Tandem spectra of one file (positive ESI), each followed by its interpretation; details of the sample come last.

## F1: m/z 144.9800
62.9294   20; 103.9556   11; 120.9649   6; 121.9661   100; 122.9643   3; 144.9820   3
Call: Likely inorganic or metal-containing ion. A better scan would help confirm this. Estimated probability 0.77. RT = 504 s

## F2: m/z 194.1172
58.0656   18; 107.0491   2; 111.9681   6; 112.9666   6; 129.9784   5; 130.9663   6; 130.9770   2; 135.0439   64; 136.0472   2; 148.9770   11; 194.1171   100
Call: Composition C11H16NO2+; not identified further. A better scan would help confirm this. Estimated probability 0.97. RT = 485 s.
Annotated peaks: 194.1171: C11H16NO2+ (precursor); 135.0439: C8H7O2+ loss of C3H9N; 58.0656: C3H8N+ loss of C8H8O2
Structure candidates for C11H16NO2 [M]+, most likely first: (4-carboxyphenyl)methyl-trimethylazanium, C[N+](C)(C)Cc1ccc(C(=O)O)cc1 (0.47); none of these (0.53)

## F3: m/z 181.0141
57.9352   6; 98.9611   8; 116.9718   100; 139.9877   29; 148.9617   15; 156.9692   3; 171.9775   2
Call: Likely inorganic or metal-containing ion. Estimated probability 0.80. RT = 506 s

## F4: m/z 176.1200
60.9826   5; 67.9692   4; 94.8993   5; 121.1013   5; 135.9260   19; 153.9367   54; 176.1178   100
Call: Likely inorganic or metal-containing ion. A better scan would help confirm this. Estimated probability 0.78. RT = 504 s

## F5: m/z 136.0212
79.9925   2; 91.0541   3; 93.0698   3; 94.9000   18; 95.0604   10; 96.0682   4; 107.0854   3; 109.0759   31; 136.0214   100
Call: No confident match or formula. RT = 502 s

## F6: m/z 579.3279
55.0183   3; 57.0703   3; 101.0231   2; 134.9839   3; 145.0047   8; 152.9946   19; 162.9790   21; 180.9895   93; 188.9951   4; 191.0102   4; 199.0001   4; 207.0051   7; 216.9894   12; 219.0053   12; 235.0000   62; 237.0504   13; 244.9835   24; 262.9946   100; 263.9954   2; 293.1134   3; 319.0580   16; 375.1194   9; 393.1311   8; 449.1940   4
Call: Likely formula C28H51O10P ([M+H]+, ion C28H52O10P+). Estimated probability 0.86. RT = 482 s.
Annotated peaks: 393.1311: C16H26O9P+ loss of C12H26O; 262.9946: C8H8O8P+; 244.9835: C8H6O7P+; 235.0000: C7H8O7P+; 219.0053: C7H8O6P+; 216.9894: C7H6O6P+; 207.0051: C6H8O6P+; 199.0001: C4H8O7P+; 191.0102: C6H8O5P+; 180.9895: C4H6O6P+; 162.9790: C4H4O5P+; 152.9946: C3H6O5P+; 145.0047: C5H6O3P+
Structure candidates for C28H51O10P [M+H]+, most likely first: CCCCOC(=O)CC(C(=O)OCCCC)P(=O)(OCCCC)C(CC(=O)OCCCC)C(=O)OCCCC (in silico) (0.18); none of these (0.82)

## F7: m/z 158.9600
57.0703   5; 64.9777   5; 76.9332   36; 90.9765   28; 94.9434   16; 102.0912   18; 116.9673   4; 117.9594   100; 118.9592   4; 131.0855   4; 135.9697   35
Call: Likely inorganic or metal-containing ion. Estimated probability 0.80. RT = 497 s

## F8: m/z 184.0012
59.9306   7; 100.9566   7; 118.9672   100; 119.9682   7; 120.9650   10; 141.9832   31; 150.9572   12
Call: Likely inorganic or metal-containing ion. Estimated probability 0.80. RT = 482 s

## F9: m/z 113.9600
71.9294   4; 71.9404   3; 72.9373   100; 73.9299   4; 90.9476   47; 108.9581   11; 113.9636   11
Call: Likely inorganic or metal-containing ion. Estimated probability 0.80. RT = 500 s

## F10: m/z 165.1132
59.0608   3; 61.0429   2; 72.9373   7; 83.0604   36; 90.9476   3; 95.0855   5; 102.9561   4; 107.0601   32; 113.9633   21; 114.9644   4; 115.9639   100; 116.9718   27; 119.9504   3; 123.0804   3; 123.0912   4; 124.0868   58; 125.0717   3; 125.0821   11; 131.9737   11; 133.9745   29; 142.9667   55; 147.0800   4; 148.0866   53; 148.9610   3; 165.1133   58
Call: Best ion formula, uncertain: C8H13N4+. RT = 479 s

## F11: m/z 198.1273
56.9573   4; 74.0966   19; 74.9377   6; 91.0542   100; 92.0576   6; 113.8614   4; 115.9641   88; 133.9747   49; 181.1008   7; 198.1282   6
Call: Composition C14H16N+; not identified further. Much of the strong signal is not assigned to this ion. RT = 503 s

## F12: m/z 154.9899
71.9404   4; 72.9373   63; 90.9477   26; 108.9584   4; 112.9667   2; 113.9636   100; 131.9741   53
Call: Likely inorganic or metal-containing ion. Estimated probability 0.80. RT = 481 s

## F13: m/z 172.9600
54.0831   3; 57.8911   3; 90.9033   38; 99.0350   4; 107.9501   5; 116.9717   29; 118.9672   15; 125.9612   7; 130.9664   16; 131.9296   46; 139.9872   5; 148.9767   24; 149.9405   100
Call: Likely inorganic or metal-containing ion. Estimated probability 0.80. RT = 497 s

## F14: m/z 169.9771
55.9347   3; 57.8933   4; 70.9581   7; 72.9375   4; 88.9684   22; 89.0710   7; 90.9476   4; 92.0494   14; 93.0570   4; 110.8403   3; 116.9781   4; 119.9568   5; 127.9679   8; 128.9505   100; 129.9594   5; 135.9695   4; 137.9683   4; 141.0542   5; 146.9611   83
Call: Likely inorganic or metal-containing ion. Estimated probability 0.80. RT = 488 s

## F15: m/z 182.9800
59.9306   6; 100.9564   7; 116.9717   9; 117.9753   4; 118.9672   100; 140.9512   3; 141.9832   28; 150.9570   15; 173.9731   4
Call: Likely inorganic or metal-containing ion. Estimated probability 0.80. RT = 502 s

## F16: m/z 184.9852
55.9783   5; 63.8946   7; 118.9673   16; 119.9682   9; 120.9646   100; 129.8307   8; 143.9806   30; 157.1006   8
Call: Likely inorganic or metal-containing ion. Estimated probability 0.80. RT = 480 s

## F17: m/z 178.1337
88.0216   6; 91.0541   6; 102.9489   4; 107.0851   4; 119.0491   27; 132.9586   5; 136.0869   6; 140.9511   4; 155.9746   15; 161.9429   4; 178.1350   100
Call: Best ion formula, uncertain: C10H16N3+. This spectrum alone may not be enough to confirm it. RT = 488 s

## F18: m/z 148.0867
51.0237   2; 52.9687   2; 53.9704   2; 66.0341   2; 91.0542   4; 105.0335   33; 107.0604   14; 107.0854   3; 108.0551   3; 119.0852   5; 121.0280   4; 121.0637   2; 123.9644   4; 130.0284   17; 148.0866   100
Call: Composition C8H10N3+; not identified further. RT = 489 s

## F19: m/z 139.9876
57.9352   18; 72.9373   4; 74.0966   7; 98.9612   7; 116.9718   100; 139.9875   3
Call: Likely inorganic or metal-containing ion. A better scan would help confirm this. Estimated probability 0.78. RT = 491 s

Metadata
Source: Homo sapiens
Mass spectrometer: Q Exactive
Preparation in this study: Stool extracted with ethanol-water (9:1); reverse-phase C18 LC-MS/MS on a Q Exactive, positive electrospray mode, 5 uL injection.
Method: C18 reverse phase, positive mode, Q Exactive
Material: stool
Time: visit 2
Extract: ethanol-water (9:1)
Treatment: sleep restriction/sleep loss
Project: ONR Primary - Stool
Tags: metabolomics, GNPS, Humans, Sleep
